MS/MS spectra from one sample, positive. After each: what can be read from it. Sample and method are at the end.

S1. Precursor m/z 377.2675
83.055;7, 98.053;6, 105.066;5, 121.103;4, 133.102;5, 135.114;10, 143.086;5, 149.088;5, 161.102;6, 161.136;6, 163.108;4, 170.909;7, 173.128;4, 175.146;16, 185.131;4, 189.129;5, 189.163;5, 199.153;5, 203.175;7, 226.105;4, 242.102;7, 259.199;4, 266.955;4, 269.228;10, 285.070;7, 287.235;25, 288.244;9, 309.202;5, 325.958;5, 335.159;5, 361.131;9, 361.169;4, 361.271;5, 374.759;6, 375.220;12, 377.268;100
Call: Best ion formula, uncertain: C21H38NaO4+. Another ion of the same compound would help confirm this. RT = 372 s

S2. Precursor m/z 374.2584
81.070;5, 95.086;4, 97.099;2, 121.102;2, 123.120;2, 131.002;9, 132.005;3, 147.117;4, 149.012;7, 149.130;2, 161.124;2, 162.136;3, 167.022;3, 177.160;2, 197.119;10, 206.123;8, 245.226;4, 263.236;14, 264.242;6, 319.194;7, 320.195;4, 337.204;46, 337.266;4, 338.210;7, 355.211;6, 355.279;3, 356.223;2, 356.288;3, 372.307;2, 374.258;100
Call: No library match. No confident formula. By mass alone: 147.117 C11H15+, 121.102 C9H13+, 95.086 C7H11+, 81.070 C6H9+. RT = 377 s

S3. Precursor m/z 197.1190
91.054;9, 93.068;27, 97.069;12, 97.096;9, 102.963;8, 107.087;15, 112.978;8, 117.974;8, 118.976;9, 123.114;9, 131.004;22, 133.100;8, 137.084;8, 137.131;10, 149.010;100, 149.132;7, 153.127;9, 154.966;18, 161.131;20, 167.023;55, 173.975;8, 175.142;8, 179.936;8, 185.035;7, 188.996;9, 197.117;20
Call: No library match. No confident formula. By mass alone: 149.132 C11H17+, 91.054 C7H7+. RT = 369 s

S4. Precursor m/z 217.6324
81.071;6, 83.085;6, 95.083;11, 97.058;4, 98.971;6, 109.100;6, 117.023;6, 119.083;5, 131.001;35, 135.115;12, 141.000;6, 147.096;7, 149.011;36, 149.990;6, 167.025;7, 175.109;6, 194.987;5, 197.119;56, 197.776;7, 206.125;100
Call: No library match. No confident formula. RT = 368 s

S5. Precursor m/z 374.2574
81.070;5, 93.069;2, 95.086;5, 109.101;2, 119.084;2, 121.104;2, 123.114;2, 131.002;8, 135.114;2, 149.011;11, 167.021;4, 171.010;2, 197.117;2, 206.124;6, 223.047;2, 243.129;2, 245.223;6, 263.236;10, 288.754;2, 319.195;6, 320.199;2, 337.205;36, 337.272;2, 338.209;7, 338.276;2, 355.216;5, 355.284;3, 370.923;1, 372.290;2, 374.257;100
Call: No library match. No confident formula. By mass alone: 109.101 C8H13+, 95.086 C7H11+, 81.070 C6H9+. RT = 375 s

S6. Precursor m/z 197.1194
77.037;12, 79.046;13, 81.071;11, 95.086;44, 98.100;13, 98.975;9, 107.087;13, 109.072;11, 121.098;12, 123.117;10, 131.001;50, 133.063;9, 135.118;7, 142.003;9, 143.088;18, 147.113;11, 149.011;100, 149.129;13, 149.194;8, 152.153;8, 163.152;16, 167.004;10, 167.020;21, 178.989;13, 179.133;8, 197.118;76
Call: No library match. No confident formula. Mass differences fit 3 H2O to 143.088. By mass alone: 123.117 C9H15+. RT = 366 s

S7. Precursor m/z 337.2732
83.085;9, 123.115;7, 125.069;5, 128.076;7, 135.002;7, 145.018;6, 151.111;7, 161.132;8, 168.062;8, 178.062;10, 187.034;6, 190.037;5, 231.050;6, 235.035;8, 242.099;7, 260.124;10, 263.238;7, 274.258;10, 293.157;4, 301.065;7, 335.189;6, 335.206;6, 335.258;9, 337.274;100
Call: Best ion formula, uncertain: C21H37O3+. RT = 370 s

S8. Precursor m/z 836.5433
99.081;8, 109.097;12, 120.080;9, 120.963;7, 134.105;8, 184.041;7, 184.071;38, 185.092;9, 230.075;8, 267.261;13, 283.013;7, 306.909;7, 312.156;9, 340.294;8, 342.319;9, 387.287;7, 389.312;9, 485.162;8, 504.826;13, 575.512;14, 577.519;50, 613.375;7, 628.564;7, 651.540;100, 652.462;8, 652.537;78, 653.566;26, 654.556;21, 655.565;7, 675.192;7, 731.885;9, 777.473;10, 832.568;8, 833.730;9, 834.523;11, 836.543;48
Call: Best ion formula, uncertain: C46H79NO10P+. RT = 363 s

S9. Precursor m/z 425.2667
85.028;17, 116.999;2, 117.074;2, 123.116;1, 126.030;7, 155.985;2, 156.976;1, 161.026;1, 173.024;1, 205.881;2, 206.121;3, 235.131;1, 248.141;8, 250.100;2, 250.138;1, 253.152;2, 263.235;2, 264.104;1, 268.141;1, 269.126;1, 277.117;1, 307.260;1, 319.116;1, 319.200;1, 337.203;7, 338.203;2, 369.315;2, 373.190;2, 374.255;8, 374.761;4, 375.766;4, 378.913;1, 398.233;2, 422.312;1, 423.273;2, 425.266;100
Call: Best ion formula, uncertain: C25H38NaO4+. Another ion of the same compound would help confirm this. RT = 368 s

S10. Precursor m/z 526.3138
88.039;12 C3H6NO2+, 105.107;6, 106.048;22 C3H8NO3+, 155.003;7, 166.061;5 C5H13NO3P+, 173.019;9 C3H10O6P+, 184.073;30 C5H15NO4P+, 198.122;6, 260.054;10, 286.908;4, 336.124;4, 341.302;100 C21H41O3+, 342.050;7, 342.307;23, 343.306;4, 354.310;7, 365.131;4, 395.765;5, 397.153;5, 407.920;6, 421.273;30, 436.216;7, 440.265;5, 464.209;4, 467.740;4, 474.872;6, 481.098;5, 508.307;30, 524.367;24, 526.316;47 precursor
Call: Probably LPS 18:0, C24H48NO9P, as [M+H]+. A better scan would help confirm this. Estimated probability 0.70. RT = 362 s

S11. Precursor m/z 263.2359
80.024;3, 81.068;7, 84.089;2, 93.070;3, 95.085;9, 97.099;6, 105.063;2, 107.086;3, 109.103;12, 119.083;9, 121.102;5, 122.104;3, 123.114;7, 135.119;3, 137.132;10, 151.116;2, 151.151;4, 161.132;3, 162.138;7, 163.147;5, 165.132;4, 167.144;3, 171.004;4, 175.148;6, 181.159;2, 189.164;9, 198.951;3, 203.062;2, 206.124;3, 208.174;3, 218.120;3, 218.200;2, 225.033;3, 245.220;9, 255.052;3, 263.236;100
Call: Ion formula C18H31O+; adduct and structure open. May be an in-source fragment. RT = 375 s

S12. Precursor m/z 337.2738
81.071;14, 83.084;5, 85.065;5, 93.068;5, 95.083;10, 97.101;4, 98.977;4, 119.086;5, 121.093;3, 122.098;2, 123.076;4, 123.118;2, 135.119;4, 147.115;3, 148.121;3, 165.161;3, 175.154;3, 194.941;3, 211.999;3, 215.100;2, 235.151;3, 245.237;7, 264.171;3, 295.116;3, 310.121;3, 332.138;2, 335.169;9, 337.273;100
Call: Ion formula C21H37O3+; adduct and structure open. RT = 366 s

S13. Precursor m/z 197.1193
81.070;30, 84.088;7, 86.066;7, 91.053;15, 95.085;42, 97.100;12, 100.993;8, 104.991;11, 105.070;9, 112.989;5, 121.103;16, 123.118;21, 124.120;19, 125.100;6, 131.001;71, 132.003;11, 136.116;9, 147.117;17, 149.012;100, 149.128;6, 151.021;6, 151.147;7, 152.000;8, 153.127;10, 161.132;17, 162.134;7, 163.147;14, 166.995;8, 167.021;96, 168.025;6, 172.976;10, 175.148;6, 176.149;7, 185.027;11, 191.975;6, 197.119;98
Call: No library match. No confident formula. Mass differences fit C2H2O3 to 123.118. By mass alone: 147.117 C11H15+, 105.070 C8H9+, 81.070 C6H9+. RT = 377 s

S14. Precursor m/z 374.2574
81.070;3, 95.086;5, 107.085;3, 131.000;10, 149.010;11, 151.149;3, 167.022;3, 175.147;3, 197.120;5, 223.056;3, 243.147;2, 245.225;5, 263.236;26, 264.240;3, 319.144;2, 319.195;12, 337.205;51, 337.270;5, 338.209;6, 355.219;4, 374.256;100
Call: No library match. No confident formula. By mass alone: 95.086 C7H11+, 81.070 C6H9+. RT = 376 s

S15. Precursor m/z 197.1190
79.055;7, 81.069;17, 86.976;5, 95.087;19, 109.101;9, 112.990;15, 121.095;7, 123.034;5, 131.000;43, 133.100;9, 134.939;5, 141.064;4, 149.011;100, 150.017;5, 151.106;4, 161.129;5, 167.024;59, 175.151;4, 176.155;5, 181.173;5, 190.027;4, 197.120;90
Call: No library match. No confident formula. By mass alone: 109.101 C8H13+, 79.055 C6H7+. RT = 376 s

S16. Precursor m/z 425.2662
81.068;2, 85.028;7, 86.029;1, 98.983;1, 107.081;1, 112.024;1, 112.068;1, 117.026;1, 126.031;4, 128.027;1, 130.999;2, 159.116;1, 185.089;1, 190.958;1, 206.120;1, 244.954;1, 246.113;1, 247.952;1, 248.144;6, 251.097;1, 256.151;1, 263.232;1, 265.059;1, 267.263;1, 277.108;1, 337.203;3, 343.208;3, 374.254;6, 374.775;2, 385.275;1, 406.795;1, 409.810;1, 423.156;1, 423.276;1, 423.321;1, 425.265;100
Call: Best ion formula, uncertain: C25H38NaO4+. Another ion of the same compound would help confirm this. RT = 367 s

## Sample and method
Organism: Mus musculus
Mass spectrometer: Bruker impact HD (Q-TOF)
Study design: Maternal and fetal metabolites of pregnant mice at embryonic day 16.5 were profiled by LC-MS.
Sample: time: embryonic day 16.5
Data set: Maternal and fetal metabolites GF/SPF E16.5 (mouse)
